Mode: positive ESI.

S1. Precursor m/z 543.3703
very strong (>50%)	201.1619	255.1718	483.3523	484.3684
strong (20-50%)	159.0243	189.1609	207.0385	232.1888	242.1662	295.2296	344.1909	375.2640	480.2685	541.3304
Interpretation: Neutral losses: C2H4O2 to 483.3523. Elutes at 6.6 min.

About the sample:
MS platform: maXis
Run type: blank
Title: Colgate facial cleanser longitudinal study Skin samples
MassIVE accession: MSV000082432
